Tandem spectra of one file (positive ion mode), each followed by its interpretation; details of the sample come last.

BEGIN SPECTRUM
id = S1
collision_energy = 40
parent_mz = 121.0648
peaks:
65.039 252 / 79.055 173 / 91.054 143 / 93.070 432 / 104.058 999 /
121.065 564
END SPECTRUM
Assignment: The ion is C8H9O+. This scan alone may not settle the call. The spectrum may be mixed. Retention 153 s.
Assigned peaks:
121.065: precursor
93.070: C7H9+ (loss of CO)
91.054: C7H7+ (loss of CH2O)
79.055: C6H7+ (loss of C2H2O)
65.039: C5H5+ (loss of C3H4O)

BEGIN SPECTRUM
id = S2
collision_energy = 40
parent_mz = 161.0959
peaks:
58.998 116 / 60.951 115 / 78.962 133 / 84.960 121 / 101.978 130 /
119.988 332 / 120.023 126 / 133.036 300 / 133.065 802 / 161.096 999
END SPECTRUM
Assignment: C11H13O+; most likely C11H12O as [M+H]+. No structure assigned. Retention 153 s.

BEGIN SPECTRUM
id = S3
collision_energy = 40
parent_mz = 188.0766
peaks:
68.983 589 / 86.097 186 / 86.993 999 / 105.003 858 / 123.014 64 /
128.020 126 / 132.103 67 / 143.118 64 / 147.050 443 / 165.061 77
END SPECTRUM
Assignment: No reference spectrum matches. No formula scored well. Retention 153 s.

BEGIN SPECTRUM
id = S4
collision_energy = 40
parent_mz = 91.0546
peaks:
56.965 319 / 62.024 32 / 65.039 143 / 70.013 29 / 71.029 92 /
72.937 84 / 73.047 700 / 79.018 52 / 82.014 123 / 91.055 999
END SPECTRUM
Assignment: Reads as siloxane background ion. The spectrum may be mixed. Retention 153 s.

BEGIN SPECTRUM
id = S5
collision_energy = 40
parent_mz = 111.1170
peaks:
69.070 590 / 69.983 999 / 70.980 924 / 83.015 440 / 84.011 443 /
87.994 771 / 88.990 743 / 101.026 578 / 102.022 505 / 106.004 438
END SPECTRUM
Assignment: The ion is C8H15+. Possibly formed in the source. Some main peaks are unassigned, so the spectrum may be mixed. The spectrum may be mixed. Retention 153 s.

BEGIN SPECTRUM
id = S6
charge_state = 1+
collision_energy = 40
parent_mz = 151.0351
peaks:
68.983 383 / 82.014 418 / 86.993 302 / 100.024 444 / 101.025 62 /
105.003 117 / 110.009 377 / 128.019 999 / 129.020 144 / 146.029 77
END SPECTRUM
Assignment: Probably not a sample metabolite as such: magnesium adduct ion, MgC5H7N2O2+. Retention 154 s.

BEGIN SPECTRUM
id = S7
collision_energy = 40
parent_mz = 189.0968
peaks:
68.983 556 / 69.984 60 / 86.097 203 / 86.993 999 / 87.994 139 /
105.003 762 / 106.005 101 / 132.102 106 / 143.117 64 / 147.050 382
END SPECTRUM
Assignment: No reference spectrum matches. No formula scored well. Precursor loses C3H6 to 147.050. Retention 153 s.

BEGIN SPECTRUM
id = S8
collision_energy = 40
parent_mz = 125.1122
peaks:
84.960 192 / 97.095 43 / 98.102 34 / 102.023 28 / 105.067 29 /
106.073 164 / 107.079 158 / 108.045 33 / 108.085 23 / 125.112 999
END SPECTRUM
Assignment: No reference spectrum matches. No formula scored well. Precursor loses HCN to 98.102. Retention 153 s.

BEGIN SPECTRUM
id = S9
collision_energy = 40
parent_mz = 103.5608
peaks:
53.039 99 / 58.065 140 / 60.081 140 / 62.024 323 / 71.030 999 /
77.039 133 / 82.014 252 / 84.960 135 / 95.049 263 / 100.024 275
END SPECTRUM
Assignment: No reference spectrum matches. No formula scored well. The spectrum may be mixed. Retention 153 s.

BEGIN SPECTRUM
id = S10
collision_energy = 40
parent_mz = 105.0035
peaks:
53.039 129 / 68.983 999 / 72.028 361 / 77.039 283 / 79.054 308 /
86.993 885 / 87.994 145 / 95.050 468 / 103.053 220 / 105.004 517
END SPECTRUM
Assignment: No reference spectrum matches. No formula scored well. Precursor loses H2O to 86.993, 2 H2O to 68.983. Retention 153 s.

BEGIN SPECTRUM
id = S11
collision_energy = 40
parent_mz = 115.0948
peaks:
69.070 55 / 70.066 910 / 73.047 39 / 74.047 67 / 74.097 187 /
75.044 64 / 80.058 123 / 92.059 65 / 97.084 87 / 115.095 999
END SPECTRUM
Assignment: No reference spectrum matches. No formula scored well. The spectrum may be mixed. Retention 153 s.

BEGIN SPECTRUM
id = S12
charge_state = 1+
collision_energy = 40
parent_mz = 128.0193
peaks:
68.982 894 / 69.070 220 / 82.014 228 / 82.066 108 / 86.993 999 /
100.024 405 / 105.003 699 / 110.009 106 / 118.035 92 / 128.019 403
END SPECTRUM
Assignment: Probably not a sample metabolite as such: magnesium adduct ion, MgC3H6NO3+. Retention 153 s.

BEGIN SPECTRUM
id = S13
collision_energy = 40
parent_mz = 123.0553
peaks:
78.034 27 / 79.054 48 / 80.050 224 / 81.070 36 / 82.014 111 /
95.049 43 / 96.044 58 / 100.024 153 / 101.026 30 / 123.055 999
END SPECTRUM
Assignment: [M+H]+ of C6H6N2O; best candidate, uncertain: Nicotinamide, NC(=O)c1cccnc1. The spectrum may be mixed. Retention 153 s.

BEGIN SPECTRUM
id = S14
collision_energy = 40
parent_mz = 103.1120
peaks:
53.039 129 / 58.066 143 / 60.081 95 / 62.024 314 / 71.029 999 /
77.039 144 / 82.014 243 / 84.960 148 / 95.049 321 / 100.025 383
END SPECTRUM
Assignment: Ion formula probably C6H15O+. This ion alone may not settle the call. Some main peaks are unassigned, so the spectrum may be mixed. Retention 153 s.

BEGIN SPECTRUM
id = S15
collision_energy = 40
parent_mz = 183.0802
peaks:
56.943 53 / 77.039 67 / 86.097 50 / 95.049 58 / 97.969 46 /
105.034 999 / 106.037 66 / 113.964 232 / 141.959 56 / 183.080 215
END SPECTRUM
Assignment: [M+H]+ of C13H10O, probably Benzophenone, O=C(c1ccccc1)c1ccccc1. Class: Benzene and substituted derivatives. Retention 153 s.
Ranked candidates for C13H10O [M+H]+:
Benzophenone, O=C(c1ccccc1)c1ccccc1: 0.83
none of these: 0.17
Assigned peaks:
183.080: precursor
105.034: C7H5O+ benzoyl
95.049: C6H7O+ (loss of C7H4)
77.039: C6H5+ phenyl

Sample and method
Organism: Homo sapiens
Instrument: Thermo Orbitrap Exploris 120
Material: whole blood
Method: positive ion mode, C18
Sample: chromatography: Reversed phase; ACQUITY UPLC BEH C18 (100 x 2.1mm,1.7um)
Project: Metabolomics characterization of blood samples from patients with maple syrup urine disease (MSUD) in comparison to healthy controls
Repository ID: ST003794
